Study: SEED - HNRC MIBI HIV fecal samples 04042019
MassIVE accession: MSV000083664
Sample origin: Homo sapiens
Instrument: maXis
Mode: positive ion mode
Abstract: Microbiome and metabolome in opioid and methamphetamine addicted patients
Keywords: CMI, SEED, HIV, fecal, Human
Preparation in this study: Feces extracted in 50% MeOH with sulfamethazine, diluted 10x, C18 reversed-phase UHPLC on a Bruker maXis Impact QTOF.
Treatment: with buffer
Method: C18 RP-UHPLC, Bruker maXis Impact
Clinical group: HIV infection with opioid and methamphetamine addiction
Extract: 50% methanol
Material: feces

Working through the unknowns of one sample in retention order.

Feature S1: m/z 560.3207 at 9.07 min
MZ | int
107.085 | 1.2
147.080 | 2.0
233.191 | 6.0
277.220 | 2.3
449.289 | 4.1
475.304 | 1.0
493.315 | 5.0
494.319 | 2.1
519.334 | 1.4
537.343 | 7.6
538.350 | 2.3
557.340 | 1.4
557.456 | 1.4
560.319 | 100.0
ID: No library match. No confident formula. Small ions: 107.085 C8H11+.

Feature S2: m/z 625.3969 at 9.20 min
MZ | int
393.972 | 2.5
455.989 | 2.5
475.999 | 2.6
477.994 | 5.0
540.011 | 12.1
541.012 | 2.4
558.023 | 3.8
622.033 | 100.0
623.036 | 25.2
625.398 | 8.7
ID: The ion is C32H58NaO10+. Another ion of the same compound would help confirm this. Some main peaks are unassigned, so the spectrum may be mixed.

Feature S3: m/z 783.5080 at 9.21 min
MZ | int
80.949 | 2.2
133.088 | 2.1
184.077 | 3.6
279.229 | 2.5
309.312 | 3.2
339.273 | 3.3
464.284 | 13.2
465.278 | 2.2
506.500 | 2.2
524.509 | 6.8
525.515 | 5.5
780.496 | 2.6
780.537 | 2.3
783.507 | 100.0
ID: Best ion formula, uncertain: C44H72NaO10+. A better scan would help confirm this.

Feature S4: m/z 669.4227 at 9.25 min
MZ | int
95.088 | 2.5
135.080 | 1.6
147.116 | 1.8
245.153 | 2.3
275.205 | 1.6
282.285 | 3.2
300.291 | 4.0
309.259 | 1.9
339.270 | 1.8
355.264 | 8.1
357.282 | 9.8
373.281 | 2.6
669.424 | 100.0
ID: Best ion formula, uncertain: C34H62NaO11+. Another ion of the same compound would help confirm this.

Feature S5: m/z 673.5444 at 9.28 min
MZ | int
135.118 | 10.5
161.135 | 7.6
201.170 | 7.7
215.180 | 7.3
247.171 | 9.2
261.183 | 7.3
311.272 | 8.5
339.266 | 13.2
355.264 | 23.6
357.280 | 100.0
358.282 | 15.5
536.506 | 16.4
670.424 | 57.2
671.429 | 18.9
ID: Likely CCCCCCCCC=CCCCCCCCC(=O)OC1CCC2(C)C(C1)CC(O)C1C2CC(O)C2(C)C(C(C)CCC(=O)O)CCC12 or a close isomer (C42H72O6, [M+H]+). Likely class: Steroids and steroid derivatives. A better scan would help confirm this.
Assigned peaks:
  m/z 135.118 C10H15+
  m/z 215.180 C16H23+
  m/z 247.171 C16H23O2+
  m/z 261.183 C17H25O2+
  m/z 311.272 C23H35+
  m/z 339.266 C24H35O+
  m/z 355.264 C24H35O2+
  m/z 357.280 C24H37O2+

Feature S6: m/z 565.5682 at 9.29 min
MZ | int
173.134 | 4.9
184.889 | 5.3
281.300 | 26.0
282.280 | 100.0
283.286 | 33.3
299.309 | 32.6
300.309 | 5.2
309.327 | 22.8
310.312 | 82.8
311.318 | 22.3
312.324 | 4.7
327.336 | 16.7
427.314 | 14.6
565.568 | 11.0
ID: Likely N-[2-(hexadecanoylamino)ethyl]octadecanamide, CCCCCCCCCCCCCCCCCC(=O)NCCNC(=O)CCCCCCCCCCCCCCC or a close isomer (C36H72N2O2, [M+H]+). Likely class: Fatty Acyls.
Possible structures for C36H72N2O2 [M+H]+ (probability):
  N-[2-(hexadecanoylamino)ethyl]octadecanamide, CCCCCCCCCCCCCCCCCC(=O)NCCNC(=O)CCCCCCCCCCCCCCC 73%
  not listed 27%
Assigned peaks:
  m/z 173.134 C13H17+
  m/z 282.280 C18H36NO+
  m/z 309.327 C20H41N2+
  m/z 310.312 C20H40NO+
  m/z 327.336 C20H43N2O+
  m/z 565.568 precursor

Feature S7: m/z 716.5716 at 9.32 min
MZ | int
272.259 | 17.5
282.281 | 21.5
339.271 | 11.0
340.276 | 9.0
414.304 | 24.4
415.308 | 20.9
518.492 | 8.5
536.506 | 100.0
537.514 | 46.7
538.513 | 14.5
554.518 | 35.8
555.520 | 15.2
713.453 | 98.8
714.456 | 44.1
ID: Likely formula C40H77NO9 ([M+H]+, ion C40H78NO9+). Likely class: Sphingolipids. A better scan would help confirm this.
Assigned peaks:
  m/z 272.259 C16H34NO2+
  m/z 282.281 C18H36NO+
  m/z 339.271 C24H35O+
  m/z 415.308 C23H43O6+
  m/z 518.492 C34H64NO2+ loss of C6H14O7
  m/z 536.506 C34H66NO3+ loss of C6H12O6
  m/z 554.518 C34H68NO4+ loss of C6H10O5

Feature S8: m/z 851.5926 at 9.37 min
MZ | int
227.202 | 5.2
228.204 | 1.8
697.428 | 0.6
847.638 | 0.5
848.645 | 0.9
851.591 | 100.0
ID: [M+Na]+ of C46H84O12; a weak lead is CCCCCCCCCCCC(=O)OCCOCCOCCOCCOCCOCCOCCOCCOCCOCCOc1ccc(CCCCCCCC)cc1 or something close to it. Another ion of the same compound would help confirm this.
Assigned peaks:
  m/z 227.202 C14H27O2+
  m/z 851.591 precursor
